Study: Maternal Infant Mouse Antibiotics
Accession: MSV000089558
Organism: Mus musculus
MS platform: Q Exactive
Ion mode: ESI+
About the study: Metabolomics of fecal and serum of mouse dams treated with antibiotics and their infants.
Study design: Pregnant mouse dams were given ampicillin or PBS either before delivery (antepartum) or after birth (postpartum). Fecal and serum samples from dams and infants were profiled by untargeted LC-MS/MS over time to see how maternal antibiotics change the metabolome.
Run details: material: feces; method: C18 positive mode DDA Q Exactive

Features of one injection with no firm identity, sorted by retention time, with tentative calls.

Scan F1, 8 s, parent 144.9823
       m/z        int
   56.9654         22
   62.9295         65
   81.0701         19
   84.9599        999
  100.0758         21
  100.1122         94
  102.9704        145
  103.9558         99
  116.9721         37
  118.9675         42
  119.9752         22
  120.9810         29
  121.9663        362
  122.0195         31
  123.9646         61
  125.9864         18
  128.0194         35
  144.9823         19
Likely inorganic or metal-containing ion.

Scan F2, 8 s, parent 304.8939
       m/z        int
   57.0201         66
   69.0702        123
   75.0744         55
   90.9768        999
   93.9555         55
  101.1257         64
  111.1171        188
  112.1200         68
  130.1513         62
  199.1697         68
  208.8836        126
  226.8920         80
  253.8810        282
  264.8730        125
Likely inorganic or metal-containing ion.

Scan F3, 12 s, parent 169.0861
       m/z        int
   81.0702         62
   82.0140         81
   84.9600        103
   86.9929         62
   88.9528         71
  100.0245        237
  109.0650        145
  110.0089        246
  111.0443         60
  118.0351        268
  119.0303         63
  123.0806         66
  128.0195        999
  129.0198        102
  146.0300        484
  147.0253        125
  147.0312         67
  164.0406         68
The ion is C9H13O3+. A better scan would help confirm this. Much of the strong signal is not assigned to this ion.

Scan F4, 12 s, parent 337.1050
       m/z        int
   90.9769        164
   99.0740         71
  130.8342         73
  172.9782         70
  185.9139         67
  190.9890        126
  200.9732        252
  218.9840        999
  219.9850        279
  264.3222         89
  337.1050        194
Likely metal adduct ion.

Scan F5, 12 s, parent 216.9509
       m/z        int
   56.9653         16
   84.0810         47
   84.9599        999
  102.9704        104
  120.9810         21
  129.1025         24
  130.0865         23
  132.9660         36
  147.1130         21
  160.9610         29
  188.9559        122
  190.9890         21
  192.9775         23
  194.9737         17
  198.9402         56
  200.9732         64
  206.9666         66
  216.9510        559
Likely inorganic or metal-containing ion.

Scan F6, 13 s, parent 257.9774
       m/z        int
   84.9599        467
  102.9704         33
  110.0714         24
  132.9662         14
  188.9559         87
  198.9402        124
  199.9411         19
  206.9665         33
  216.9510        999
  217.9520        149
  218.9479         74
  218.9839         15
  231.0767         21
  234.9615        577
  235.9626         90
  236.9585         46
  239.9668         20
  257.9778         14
Likely inorganic or metal-containing ion.

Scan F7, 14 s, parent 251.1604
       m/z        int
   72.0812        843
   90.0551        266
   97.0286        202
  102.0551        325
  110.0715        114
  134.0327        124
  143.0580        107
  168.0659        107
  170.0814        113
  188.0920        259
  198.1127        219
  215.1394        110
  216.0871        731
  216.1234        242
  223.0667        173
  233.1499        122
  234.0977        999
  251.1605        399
Likely formula C10H22N2O5 ([M+H]+, ion C10H23N2O5+).
Peak assignments: m/z 72.0812 C4H10N+; m/z 90.0551 C3H8NO2+; m/z 97.0286 C5H5O2+; m/z 102.0551 C4H8NO2+; m/z 170.0814 C8H12NO3+ (loss of C2H11NO2); m/z 188.0920 C8H14NO4+ (loss of C2H9NO); m/z 198.1127 C10H16NO3+ (loss of 2 H2O + NH3); m/z 215.1394 C10H19N2O3+ (loss of 2 H2O); m/z 216.1234 C10H18NO4+ (loss of H2O + NH3); m/z 233.1499 C10H21N2O4+ (loss of H2O); m/z 251.1605 precursor

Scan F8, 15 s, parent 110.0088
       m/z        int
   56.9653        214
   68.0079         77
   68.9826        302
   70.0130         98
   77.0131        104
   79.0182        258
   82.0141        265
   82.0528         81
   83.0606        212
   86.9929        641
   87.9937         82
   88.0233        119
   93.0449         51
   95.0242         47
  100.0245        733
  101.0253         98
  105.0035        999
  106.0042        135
Probably not a sample metabolite as such: magnesium adduct ion, MgC3H4NO2+.

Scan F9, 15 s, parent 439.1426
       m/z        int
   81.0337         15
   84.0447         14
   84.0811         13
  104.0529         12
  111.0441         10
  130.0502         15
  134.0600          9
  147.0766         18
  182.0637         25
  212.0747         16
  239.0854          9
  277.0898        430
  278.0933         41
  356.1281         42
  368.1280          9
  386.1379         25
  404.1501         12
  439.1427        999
Tentative composition C15H28NaO13+.
Peak assignments: m/z 277.0898 C9H18NaO8+; m/z 439.1427 precursor

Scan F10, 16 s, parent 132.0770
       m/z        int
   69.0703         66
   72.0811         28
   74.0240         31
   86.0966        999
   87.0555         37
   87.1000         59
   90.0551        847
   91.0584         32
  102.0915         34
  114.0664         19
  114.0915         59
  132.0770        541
The ion is C4H10N3O2+.

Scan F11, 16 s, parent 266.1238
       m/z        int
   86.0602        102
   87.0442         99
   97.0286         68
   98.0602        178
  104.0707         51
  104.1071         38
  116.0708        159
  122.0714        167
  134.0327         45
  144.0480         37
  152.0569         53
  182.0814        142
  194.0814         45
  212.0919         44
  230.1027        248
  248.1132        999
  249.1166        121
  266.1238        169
[M+H]+ of C10H19NO7; a weak lead is 1-[(3-carboxypropyl)amino]-1-deoxy-fructofuranose, O=C(O)CCCNCC1(O)OC(CO)C(O)C1O or something close to it. Class: Carboxylic acids and derivatives.
Peak assignments: m/z 86.0602 C4H8NO+; m/z 87.0442 C4H7O2+; m/z 97.0286 C5H5O2+; m/z 98.0602 C5H8NO+; m/z 104.0707 C4H10NO2+; m/z 116.0708 C5H10NO2+; m/z 182.0814 C9H12NO3+ (loss of CH8O4); m/z 194.0814 C10H12NO3+ (loss of H8O4); m/z 212.0919 C10H14NO4+ (loss of 3 H2O); m/z 230.1027 C10H16NO5+ (loss of 2 H2O); m/z 248.1132 C10H18NO6+ (loss of H2O); m/z 266.1238 precursor
Candidates for C10H19NO7 [M+H]+, with the chance of each: 1-[(3-carboxypropyl)amino]-1-deoxy-fructofuranose, O=C(O)CCCNCC1(O)OC(CO)C(O)C1O (0.37); O=C(O)CCCNCC1(O)OCC(O)C(O)C1O (0.03); none of these (0.60)

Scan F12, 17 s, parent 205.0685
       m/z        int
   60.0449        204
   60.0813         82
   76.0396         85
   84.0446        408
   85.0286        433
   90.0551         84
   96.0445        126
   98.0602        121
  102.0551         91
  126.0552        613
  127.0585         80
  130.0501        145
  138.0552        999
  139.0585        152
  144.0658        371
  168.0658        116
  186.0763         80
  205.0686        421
Tentative composition C6H14NaO6+. A better scan would help confirm this. Much of the strong signal is not assigned to this ion.

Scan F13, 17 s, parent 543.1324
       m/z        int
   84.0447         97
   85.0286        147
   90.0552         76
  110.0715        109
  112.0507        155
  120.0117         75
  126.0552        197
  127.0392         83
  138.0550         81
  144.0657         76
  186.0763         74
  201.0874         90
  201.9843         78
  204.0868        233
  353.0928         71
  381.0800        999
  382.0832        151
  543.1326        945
Likely formula C21H28O15 ([M+Na]+, ion C21H28NaO15+). A better scan would help confirm this.
Peak assignments: m/z 85.0286 C4H5O2+; m/z 127.0392 C6H7O3+; m/z 353.0928 C9H21O14+; m/z 381.0800 C15H18NaO10+; m/z 543.1326 precursor

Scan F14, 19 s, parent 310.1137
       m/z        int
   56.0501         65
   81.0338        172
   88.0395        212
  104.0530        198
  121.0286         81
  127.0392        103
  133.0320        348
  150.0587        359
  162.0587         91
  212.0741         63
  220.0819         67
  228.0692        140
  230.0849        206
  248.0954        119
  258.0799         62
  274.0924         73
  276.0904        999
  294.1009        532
The ion is C11H20NO9+. A better scan would help confirm this. Much of the strong signal is not assigned to this ion.

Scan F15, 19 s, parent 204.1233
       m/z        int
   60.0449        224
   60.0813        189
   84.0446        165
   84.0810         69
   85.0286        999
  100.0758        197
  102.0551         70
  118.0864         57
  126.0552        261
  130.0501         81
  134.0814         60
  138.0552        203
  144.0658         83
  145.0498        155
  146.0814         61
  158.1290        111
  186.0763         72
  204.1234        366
[M]+ of C9H18NO4; a weak lead is Acetylcarnitine, CC(=O)OC(CC(=O)O)C[N+](C)(C)C or something close to it.
Peak assignments: m/z 60.0449 C2H6NO+; m/z 60.0813 C3H10N+; m/z 84.0446 C4H6NO+; m/z 84.0810 C5H10N+; m/z 85.0286 C4H5O2+; m/z 100.0758 C5H10NO+; m/z 102.0551 C4H8NO2+; m/z 118.0864 C5H12NO2+ (loss of C4H6O2); m/z 126.0552 C6H8NO2+ (loss of C3H10O2); m/z 130.0501 C5H8NO3+ (loss of C4H10O); m/z 134.0814 C5H12NO3+ (loss of C4H6O); m/z 138.0552 C7H8NO2+ (loss of C2H10O2); m/z 144.0658 C6H10NO3+ (loss of C3H8O); m/z 145.0498 C6H9O4+ (loss of C3H9N); m/z 146.0814 C6H12NO3+ (loss of C3H6O); m/z 204.1234 precursor
Candidates for C9H18NO4 [M+H]+, with the chance of each: Acetylcarnitine, CC(=O)OC(CC(=O)O)C[N+](C)(C)C (0.30); none of these (0.70)
